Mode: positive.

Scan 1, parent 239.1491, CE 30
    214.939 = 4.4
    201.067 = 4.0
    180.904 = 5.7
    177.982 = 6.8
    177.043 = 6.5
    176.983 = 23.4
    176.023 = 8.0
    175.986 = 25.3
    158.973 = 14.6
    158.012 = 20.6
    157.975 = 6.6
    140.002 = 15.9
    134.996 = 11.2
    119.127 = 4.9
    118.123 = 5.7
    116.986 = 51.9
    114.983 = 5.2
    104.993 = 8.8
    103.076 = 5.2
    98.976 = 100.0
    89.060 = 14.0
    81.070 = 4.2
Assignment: Best ion formula, uncertain: C10H23O6+. This spectrum alone may not be enough to confirm it. Much of the strong signal is not assigned to this ion. The spectrum may be mixed. Retention 1.2 min.

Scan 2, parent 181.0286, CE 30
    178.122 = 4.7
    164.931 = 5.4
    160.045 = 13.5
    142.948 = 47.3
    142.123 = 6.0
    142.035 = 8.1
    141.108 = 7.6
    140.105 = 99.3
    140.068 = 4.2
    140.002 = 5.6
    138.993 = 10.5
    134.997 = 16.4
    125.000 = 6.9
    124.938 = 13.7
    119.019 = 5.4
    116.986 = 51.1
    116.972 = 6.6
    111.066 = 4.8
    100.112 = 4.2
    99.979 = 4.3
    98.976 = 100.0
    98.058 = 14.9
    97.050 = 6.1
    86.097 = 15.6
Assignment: No confident formula. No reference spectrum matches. The spectrum may be mixed. Retention 1.2 min.

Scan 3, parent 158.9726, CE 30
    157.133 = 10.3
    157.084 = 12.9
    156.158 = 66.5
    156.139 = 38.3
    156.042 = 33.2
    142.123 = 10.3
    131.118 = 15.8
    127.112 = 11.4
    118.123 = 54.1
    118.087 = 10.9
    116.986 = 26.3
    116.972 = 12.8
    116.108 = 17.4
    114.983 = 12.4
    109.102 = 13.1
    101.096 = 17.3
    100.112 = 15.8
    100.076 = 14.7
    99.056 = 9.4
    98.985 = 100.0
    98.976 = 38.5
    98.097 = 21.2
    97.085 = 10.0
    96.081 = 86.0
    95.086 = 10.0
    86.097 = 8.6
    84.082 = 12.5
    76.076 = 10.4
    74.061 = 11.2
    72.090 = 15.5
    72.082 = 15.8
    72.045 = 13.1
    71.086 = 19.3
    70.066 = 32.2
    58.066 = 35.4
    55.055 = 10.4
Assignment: No confident formula. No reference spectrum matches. The spectrum may be mixed. Retention 1.2 min.

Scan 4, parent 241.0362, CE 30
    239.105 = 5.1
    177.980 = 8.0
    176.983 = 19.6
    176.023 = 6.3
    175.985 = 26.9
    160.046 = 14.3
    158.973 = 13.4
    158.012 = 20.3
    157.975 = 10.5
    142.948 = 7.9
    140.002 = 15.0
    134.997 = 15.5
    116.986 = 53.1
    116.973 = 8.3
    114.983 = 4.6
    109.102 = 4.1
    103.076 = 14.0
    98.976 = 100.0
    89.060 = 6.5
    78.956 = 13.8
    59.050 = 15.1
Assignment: Likely inorganic or metal-containing ion. The spectrum may be mixed. Retention 1.3 min.

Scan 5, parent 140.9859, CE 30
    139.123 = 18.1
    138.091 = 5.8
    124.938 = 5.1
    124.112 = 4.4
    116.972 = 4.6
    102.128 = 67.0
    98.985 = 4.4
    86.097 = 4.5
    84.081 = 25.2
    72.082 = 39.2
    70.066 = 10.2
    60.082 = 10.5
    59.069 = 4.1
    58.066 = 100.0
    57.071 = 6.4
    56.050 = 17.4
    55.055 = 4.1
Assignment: No confident formula. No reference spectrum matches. The spectrum may be mixed. Retention 1.3 min.

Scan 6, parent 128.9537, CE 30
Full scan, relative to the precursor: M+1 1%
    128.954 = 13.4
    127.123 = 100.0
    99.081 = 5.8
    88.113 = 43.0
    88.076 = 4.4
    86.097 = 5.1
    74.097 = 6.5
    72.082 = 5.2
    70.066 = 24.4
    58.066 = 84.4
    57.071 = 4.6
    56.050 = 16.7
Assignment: No confident formula. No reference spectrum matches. Retention 1.3 min.

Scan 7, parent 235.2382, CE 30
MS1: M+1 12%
    214.939 = 4.9
    132.138 = 16.0 (C7H18NO+)
    119.126 = 6.3
    118.123 = 100.0 (C6H16NO+)
Assignment: Best ion formula, uncertain: C12H31N2O2+. This spectrum alone may not be enough to confirm it. Retention 1.4 min.

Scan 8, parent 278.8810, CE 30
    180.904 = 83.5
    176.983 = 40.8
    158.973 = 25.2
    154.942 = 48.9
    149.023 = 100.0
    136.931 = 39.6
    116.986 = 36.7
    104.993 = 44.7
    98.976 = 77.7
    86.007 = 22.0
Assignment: Likely inorganic or metal-containing ion. The spectrum may be mixed. Retention 1.5 min.

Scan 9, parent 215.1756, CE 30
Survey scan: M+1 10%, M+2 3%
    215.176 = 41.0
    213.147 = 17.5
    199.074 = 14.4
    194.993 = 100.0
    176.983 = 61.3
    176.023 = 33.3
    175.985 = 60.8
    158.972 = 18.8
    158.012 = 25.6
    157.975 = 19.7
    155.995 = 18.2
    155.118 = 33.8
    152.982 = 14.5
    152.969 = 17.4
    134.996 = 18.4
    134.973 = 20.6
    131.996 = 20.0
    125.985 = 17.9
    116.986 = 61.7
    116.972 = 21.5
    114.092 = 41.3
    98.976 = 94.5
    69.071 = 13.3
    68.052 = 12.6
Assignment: Best ion formula, uncertain: C11H23N2O2+. This spectrum alone may not be enough to confirm it. Much of the strong signal is not assigned to this ion. Retention 1.5 min.

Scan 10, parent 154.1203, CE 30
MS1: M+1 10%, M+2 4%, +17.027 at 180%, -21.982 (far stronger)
    138.128 = 14.4
    114.092 = 7.0
    98.097 = 15.5 (C6H12N+)
    96.081 = 34.0
    86.097 = 31.8 (C5H12N+)
    84.081 = 7.3 (C5H10N+)
    82.066 = 6.5
    72.090 = 6.7
    72.082 = 38.2 (C4H10N+)
    71.086 = 100.0 (C5H11+)
    70.066 = 16.7 (C4H8N+)
    58.066 = 79.7 (C3H8N+)
    57.071 = 8.4 (C4H9+)
    56.050 = 4.4 (C3H6N+)
    55.055 = 4.4 (C4H7+)
Assignment: C7H17NNaO+; most likely C7H17NO as [M+Na]+. No structure assigned. Class: Organonitrogen compounds. This ion alone may not settle the call. Retention 1.5 min.

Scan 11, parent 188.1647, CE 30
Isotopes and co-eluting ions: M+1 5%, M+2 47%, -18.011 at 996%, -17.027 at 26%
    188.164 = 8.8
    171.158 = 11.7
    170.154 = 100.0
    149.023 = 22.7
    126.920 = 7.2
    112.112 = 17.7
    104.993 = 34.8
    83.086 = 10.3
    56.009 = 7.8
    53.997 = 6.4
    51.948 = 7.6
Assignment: Best ion formula, uncertain: C10H22NO2+. This ion alone may not settle the call. Retention 1.5 min.

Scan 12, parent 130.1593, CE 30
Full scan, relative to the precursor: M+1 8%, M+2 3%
    130.159 = 10.4 (C8H20N+ precursor)
    128.127 = 4.8
    127.123 = 23.0
    115.136 = 10.5
    114.128 = 8.1 (C7H16N+)
    100.113 = 11.5 (C6H14N+)
    90.092 = 100.0
    88.113 = 22.5 (C5H14N+)
    86.097 = 99.7 (C5H12N+)
    72.082 = 65.5 (C4H10N+)
    70.066 = 7.5
    58.066 = 32.2 (C3H8N+)
    56.050 = 4.9
Assignment: The ion is C8H20N+. Class: Organonitrogen compounds. Retention 1.6 min.
Chance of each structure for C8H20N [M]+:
  diethyl-methyl-propylazanium, CCC[N+](C)(CC)CC: 6%
  Tetraethylammonium, CC[N+](CC)(CC)CC: 4%
  not listed: 90%

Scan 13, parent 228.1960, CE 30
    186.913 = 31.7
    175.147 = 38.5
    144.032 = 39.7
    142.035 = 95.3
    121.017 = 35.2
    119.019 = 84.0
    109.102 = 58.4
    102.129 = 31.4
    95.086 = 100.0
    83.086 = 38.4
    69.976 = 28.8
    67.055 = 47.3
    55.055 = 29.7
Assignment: The ion is C13H26NO2+. The spectrum may be mixed. Retention 1.7 min.

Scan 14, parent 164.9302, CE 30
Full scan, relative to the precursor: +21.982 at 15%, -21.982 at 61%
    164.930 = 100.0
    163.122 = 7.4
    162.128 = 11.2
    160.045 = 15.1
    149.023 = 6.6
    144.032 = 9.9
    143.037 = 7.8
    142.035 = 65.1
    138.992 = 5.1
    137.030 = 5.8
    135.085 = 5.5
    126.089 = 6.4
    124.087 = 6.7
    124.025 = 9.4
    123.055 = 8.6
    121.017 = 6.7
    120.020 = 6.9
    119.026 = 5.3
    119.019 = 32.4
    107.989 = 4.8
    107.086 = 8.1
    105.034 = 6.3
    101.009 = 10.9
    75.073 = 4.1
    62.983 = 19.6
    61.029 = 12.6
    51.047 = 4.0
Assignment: No confident formula. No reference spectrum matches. Retention 1.7 min.

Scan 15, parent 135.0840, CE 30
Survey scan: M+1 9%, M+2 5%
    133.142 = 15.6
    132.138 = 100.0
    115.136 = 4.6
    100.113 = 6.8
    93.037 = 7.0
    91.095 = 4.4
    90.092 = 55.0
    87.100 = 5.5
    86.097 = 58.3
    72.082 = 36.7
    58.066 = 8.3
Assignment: No confident formula. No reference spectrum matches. Retention 1.7 min.

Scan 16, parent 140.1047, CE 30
    138.128 = 4.4
    116.973 = 5.2
    102.128 = 11.2
    98.985 = 4.1
    86.097 = 4.5 (C5H12N+)
    84.081 = 26.3 (C5H10N+)
    72.082 = 37.6 (C4H10N+)
    70.066 = 9.6 (C4H8N+)
    58.066 = 100.0 (C3H8N+)
    57.071 = 6.8 (C4H9+)
    56.050 = 16.2 (C3H6N+)
Assignment: Best ion formula, uncertain: C6H15NNaO+. The spectrum may be mixed. Retention 1.7 min.
Chance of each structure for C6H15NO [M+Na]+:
  N,N-Diethylethanolamine, CCN(CC)CCO: 15%
  not listed: 85%

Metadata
Sample origin: Homo sapiens
MS platform: Thermo Q Exactive Orbitrap
Strain: K562
Material: cultured cells
Genotype: IFITM3 overexpression
This injection: chromatography: Reversed phase; ACQUITY UPLC HSS T3 (150 x 2.1mm,1.8um); group: K562 Oe-IFITM3
Project: IFN-inducible phospholipid levels govern endosomal antiviral immunity
